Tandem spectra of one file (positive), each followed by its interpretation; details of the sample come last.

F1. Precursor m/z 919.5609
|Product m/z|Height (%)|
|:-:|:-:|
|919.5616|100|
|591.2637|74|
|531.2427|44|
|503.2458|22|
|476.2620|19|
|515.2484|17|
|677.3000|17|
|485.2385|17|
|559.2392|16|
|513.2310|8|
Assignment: Likely formula C55H74N4O8 ([M+H]+, ion C55H75N4O8+). RT 405 s.
Peak assignments: m/z 919.5616 C55H75N4O8+ (precursor); m/z 677.3000 C39H41N4O7+; m/z 591.2637 C35H35N4O5+; m/z 559.2392 C36H33NO5+•; m/z 485.2385 C25H33N4O6+; m/z 476.2620 C33H34NO2+

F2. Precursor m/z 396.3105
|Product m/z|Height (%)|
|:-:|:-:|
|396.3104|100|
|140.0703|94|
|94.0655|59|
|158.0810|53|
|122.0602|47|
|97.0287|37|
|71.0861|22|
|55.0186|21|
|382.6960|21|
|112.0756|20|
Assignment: Ion formula probably C23H42NO4+. RT 395 s.
Peak assignments: m/z 396.3104 C23H42NO4+ (precursor); m/z 158.0810 C7H12NO3+; m/z 140.0703 C7H10NO2+; m/z 122.0602 C7H8NO+; m/z 112.0756 C6H10NO+; m/z 97.0287 C5H5O2+; m/z 94.0655 C6H8N+; m/z 71.0861 C5H11+; m/z 55.0186 C3H3O+

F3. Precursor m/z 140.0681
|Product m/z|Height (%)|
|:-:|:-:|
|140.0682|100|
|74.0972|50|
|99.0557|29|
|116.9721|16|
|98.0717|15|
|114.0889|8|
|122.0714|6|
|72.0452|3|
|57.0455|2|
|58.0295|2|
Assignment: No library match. Formula: undetermined. By mass alone: 99.0557 C4H7N2O+, 72.0452 C3H6NO+. RT 378 s.

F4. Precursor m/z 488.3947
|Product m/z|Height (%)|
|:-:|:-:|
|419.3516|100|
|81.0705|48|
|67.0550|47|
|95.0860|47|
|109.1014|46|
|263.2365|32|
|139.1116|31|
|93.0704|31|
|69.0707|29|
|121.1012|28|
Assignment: Likely formula C27H50O6 ([M+NH4]+, ion C27H54NO6+). RT 362 s.
Peak assignments: m/z 263.2365 C18H31O+; m/z 139.1116 C9H15O+; m/z 121.1012 C9H13+; m/z 109.1014 C8H13+; m/z 95.0860 C7H11+; m/z 93.0704 C7H9+; m/z 81.0705 C6H9+; m/z 69.0707 C5H9+; m/z 67.0550 C5H7+

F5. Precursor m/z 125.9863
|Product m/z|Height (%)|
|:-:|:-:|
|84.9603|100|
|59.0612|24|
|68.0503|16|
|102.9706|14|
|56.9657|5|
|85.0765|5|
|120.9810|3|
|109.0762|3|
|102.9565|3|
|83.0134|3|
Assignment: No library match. Formula: undetermined. RT 506 s.

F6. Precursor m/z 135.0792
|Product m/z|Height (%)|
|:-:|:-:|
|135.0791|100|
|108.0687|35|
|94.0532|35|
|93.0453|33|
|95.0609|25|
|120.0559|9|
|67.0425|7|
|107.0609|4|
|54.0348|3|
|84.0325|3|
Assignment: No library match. Formula: undetermined. Precursor loses HCN to 108.0687. By mass alone: 107.0609 C6H7N2+, 95.0609 C5H7N2+. RT 499 s.

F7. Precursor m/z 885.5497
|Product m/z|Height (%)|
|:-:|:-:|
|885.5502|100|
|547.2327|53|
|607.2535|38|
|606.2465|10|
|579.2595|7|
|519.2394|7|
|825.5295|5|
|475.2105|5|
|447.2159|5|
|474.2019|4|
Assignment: Tentatively Pheophytin-b, C=Cc1c(C)c2cc3nc(c4c5[nH]c(cc6nc(cc1[nH]2)C(C=O)=C6CC)c(C)c5C(=O)C4C(=O)OC)C(CCC(=O)OCC=C(C)CCCC(C)CCCC(C)CCCC(C)C)C3C or a related isomer (C55H72N4O6, [M+H]+). Class: Tetrapyrroles and derivatives. RT 444 s.
Candidates for C55H72N4O6 [M+H]+, with the chance of each: Pheophytin-b, C=Cc1c(C)c2cc3nc(c4c5[nH]c(cc6nc(cc1[nH]2)C(C=O)=C6CC)c(C)c5C(=O)C4C(=O)OC)C(CCC(=O)OCC=C(C)CCCC(C)CCCC(C)CCCC(C)C)C3C: 0.64; something else: 0.36
Peak assignments: m/z 885.5502 C55H73N4O6+ (precursor); m/z 825.5295 C53H69N4O4+ (C2H4O2 lost); m/z 607.2535 C35H35N4O6+; m/z 606.2465 C35H34N4O6+•; m/z 579.2595 C34H35N4O5+; m/z 547.2327 C33H31N4O4+; m/z 519.2394 C32H31N4O3+; m/z 475.2105 C29H31O6+; m/z 474.2019 C27H28N3O5+; m/z 447.2159 C28H31O5+

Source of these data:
Organism or sample type: Pycnocoma chevalieri
MS platform: Q Exactive
Study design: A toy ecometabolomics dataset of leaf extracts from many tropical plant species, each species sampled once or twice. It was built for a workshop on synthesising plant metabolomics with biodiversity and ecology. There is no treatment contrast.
This injection: method: Q Exactive, reverse phase C18, ESI positive; material: leaves; extract: ethyl acetate (100%)
Study: sdiv ecometabolomics toydataset
